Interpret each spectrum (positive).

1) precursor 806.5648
183.9957 (25), 623.5413 (19, C45H69N+•), 665.5842 (2), 746.6731 (7), 747.5654 (100, C45H80O6P+), 748.5203 (15, C43H75NO7P+), 788.6556 (3)
Call: Ion C46H81NO8P+, likely [M+H]+ of C46H80NO8P; structure open. A better scan would help confirm this. Eluted at 51.8 min.

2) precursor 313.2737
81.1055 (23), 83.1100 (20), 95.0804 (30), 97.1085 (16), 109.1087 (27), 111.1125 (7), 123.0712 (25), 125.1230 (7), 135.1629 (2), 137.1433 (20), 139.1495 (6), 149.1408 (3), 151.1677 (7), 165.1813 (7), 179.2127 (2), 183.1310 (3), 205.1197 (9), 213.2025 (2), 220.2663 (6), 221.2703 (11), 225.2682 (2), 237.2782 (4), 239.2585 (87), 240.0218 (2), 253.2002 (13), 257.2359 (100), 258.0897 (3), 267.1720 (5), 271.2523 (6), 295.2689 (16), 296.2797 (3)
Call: The ion is C19H37O3+. A better scan would help confirm this. Much of the strong signal is not assigned to this ion. Eluted at 56.2 min.

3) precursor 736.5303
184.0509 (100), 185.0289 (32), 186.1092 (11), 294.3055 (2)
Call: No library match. Tentative formulas, best first: C40H75NNaO9+ 0.18. Eluted at 56.0 min.

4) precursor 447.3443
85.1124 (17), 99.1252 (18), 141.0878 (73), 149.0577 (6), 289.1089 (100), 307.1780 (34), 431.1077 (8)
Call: Tentative composition C28H47O4+. Much of the strong signal is not assigned to this ion. Eluted at 54.7 min.

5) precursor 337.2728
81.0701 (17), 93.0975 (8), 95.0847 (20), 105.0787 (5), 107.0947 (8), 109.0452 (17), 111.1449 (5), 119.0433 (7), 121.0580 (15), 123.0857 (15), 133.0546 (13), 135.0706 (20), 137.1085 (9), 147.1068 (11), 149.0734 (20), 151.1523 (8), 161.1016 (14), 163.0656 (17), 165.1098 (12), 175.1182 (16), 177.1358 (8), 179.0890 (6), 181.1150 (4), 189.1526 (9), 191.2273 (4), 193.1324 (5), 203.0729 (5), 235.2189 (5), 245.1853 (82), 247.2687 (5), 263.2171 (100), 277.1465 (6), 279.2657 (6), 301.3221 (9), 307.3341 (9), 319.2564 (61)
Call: The ion is C21H37O3+. A better scan would help confirm this. Much of the strong signal is not assigned to this ion. Eluted at 56.8 min.

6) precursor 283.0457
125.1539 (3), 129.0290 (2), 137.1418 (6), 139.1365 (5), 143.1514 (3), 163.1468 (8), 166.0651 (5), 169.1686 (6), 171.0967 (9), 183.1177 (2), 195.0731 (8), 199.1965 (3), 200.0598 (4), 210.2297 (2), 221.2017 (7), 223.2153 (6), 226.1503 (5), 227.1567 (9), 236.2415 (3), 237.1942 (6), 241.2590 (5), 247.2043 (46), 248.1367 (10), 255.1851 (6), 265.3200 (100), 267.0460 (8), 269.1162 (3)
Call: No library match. No confident formula. Eluted at 52.2 min.

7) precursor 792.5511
91.0539 (8, C7H7+), 93.0696 (5, C7H9+), 95.0852 (11, C7H11+), 97.1009 (4), 105.0695 (5, C8H9+), 107.0851 (3), 109.1006 (6, C8H13+), 111.1165 (2), 117.0694 (5, C9H9+), 119.0851 (6, C9H11+), 120.9656 (7), 121.1007 (2), 123.1163 (3), 124.9992 (4), 129.0693 (2), 131.0850 (7, C10H11+), 133.1005 (4), 145.1003 (4), 146.9809 (3), 147.1159 (2), 159.1161 (3), 164.0074 (9), 184.0723 (100, C5H15NO4P+), 185.0758 (3), 201.1628 (3), 267.2664 (3), 341.3036 (8, C21H41O3+), 354.2773 (4), 385.2723 (2), 628.5318 (2), 650.5156 (8), 651.5300 (47)
Call: Tentative composition C45H79NO8P+. Eluted at 55.1 min.

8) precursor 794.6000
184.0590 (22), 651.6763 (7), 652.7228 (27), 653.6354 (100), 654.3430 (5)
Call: Tentative composition C46H85NO7P+. Eluted at 53.4 min.

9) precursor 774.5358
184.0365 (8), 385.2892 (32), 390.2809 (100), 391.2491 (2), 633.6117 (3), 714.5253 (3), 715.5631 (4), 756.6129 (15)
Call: The ion is C45H77NO7P+. A better scan would help confirm this. Eluted at 52.7 min.

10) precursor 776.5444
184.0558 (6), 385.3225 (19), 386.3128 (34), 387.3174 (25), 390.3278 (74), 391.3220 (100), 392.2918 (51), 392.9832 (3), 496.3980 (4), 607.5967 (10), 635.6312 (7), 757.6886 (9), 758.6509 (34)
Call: The ion is C45H77NO7P+. The selected precursor is its M+2 isotope peak. Eluted at 51.7 min.

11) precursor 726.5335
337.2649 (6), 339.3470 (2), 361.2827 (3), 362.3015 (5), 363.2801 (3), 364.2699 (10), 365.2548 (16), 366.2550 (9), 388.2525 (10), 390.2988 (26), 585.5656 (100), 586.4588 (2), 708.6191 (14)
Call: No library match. Tentative formulas, best first: C39H78NNaO7P+ 0.16. Eluted at 53.3 min.

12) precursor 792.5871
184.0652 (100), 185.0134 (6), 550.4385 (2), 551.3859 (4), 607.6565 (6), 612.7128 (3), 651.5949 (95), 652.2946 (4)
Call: Tentative composition C46H83NO7P+. A better scan would help confirm this. Eluted at 51.8 min.

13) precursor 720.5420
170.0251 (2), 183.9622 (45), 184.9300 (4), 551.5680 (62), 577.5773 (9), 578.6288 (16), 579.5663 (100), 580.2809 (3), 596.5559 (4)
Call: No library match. Tentative formulas, best first: C39H80NO6P2+ 0.24. Eluted at 53.6 min.

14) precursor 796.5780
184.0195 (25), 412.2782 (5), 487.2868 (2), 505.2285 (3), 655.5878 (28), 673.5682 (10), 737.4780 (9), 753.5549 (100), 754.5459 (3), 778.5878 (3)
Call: Tentative composition C45H83NO8P+. A better scan would help confirm this. Much of the strong signal is not assigned to this ion. Eluted at 51.8 min.

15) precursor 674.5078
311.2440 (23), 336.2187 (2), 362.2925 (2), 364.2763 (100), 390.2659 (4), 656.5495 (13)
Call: A weak lead: PE 32:0, C37H74NO8P, [M+H-H2O]+. Eluted at 52.0 min.

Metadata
Species: Mus musculus
MS platform: LTQ Orbitrap Velos Pro
This injection: material: lung; method: lipidomics LC-MS/MS positive mode, LTQ Orbitrap Velos Pro; time: 2 days
Dataset: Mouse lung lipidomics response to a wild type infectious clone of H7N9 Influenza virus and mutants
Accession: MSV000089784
